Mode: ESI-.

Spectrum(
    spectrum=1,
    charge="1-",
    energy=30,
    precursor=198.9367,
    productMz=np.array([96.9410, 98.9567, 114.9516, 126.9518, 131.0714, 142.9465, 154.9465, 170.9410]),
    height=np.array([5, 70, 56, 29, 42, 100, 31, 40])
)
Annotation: Reads as inorganic or metal-containing ion. RT 379 s.

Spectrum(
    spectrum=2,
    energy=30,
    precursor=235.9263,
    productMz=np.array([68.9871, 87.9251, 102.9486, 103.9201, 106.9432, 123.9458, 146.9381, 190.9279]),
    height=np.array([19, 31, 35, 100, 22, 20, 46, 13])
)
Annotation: Reads as inorganic or metal-containing ion. RT 428 s.

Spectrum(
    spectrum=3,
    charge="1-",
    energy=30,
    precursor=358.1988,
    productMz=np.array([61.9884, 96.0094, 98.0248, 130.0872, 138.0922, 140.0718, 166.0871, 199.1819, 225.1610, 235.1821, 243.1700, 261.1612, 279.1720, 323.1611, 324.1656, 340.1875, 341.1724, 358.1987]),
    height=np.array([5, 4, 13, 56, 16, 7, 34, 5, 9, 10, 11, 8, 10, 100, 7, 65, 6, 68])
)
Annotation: Losses from the precursor: H2O to 340.1875, H2O + NH3 to 323.1611. Main product ions: 340.1875 C16H26N3O5-, 323.1611 C16H23N2O5-. Tentatively Asp-Ile-Leu, CCC(C)C(NC(=O)C(N)CC(=O)O)C(=O)NC(CC(C)C)C(=O)O or a related isomer (C16H29N3O6, [M-H]-). Class: Polypeptides. RT 390 s.
Possible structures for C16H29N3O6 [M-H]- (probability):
9% Asp-Ile-Leu, CCC(C)C(NC(=O)C(N)CC(=O)O)C(=O)NC(CC(C)C)C(=O)O
6% Asp-Ile-Ile, CCC(C)C(NC(=O)C(NC(=O)C(N)CC(=O)O)C(C)CC)C(=O)O
6% Asp-Leu-Ile, CCC(C)C(NC(=O)C(CC(C)C)NC(=O)C(N)CC(=O)O)C(=O)O
79% none of these

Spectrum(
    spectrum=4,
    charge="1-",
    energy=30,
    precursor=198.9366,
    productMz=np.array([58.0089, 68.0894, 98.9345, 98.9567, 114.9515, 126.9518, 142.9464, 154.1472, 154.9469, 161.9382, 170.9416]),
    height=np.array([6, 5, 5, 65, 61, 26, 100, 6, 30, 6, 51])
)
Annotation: Reads as inorganic or metal-containing ion. RT 441 s.

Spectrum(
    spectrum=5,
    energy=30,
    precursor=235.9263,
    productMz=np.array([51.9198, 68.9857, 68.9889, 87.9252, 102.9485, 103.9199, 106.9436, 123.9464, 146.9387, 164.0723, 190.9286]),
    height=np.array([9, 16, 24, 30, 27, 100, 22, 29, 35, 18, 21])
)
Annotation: Reads as inorganic or metal-containing ion. RT 366 s.

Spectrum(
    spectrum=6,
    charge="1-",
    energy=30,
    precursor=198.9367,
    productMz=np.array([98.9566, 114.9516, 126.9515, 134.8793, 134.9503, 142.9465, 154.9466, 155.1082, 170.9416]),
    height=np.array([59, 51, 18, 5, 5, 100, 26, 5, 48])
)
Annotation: Reads as inorganic or metal-containing ion. RT 457 s.

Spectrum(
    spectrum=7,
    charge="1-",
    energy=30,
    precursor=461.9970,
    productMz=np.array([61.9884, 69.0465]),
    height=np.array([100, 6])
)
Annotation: Formula candidates: C10H14N3O14P2-, score 0.46. RT 378 s.

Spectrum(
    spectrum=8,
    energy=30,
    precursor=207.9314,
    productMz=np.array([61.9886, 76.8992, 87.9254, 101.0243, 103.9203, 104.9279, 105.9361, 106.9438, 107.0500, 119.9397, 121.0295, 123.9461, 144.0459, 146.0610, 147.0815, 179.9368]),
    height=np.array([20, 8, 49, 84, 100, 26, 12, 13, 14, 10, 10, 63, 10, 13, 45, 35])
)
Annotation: Reads as inorganic or metal-containing ion. RT 367 s.

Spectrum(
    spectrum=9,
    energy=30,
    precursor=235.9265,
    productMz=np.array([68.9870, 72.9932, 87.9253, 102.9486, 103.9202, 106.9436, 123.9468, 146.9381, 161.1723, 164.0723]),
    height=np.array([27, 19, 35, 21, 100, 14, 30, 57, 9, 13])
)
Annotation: Reads as inorganic or metal-containing ion. RT 351 s.

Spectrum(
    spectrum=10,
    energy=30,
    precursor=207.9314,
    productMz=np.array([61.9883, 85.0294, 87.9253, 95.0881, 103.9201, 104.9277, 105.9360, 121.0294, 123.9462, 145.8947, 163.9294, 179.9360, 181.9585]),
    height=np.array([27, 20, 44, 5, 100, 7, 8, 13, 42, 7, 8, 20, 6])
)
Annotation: Reads as inorganic or metal-containing ion. RT 414 s.

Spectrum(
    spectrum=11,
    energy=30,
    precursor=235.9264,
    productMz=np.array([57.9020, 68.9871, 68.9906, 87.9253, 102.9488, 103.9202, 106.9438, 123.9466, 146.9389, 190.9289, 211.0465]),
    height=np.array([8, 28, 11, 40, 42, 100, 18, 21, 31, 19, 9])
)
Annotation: Reads as inorganic or metal-containing ion. RT 397 s.

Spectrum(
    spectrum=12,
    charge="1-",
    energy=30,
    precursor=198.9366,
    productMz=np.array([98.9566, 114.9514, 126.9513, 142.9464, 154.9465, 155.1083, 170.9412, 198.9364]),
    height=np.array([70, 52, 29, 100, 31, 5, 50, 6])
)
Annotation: Reads as inorganic or metal-containing ion. RT 410 s.

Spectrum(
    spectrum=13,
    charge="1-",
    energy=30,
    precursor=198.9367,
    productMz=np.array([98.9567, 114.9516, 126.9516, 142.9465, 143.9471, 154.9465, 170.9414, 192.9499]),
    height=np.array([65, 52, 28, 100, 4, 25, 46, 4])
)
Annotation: Reads as inorganic or metal-containing ion. RT 348 s.

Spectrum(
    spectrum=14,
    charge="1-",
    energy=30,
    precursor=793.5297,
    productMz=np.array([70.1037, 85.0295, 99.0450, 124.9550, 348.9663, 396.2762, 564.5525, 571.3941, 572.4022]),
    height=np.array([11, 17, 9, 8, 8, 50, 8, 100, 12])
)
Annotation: Not annotated. RT 447 s.

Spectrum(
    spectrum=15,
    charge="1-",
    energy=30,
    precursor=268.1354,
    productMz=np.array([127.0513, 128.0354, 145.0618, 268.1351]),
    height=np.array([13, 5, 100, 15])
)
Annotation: Not annotated. RT 340 s.

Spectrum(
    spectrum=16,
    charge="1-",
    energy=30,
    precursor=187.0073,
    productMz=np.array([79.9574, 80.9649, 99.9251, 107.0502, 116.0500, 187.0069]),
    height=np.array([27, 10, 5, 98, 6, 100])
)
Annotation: Losses from the precursor: SO3 to 107.0502. Fragment formulas: 107.0502 C7H7O-, 80.9649 HO3S-. Likely p-Cresol sulfate, Cc1ccc(OS(=O)(=O)O)cc1 (C7H8O4S, [M-H]-). Class: Organic sulfuric acids and derivatives. RT 371 s.
Possible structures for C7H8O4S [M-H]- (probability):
73% p-Cresol sulfate, Cc1ccc(OS(=O)(=O)O)cc1
5% o-cresol sulfate, Cc1ccccc1OS(=O)(=O)O
22% none of these

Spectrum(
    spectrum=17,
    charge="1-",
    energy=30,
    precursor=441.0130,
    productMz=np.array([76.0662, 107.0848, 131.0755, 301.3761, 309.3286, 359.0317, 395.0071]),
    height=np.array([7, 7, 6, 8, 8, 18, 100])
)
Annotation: Losses from the precursor: CH2O2 to 395.0071. Ion formula probably C13H20Cl3O10-. Class: Organooxygen compounds. RT 361 s.

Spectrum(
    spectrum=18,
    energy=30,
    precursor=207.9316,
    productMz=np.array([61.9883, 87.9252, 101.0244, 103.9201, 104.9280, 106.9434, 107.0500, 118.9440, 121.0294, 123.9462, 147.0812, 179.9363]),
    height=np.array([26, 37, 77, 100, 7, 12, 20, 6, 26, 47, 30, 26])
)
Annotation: Reads as inorganic or metal-containing ion. RT 383 s.

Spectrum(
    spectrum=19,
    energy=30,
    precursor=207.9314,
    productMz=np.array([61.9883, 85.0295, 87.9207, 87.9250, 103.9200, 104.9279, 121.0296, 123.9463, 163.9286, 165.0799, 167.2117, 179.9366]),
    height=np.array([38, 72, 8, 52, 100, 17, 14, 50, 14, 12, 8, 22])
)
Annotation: Reads as inorganic or metal-containing ion. RT 445 s.

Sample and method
Mass spectrometer: Thermo Scientific Q Exactive Plus
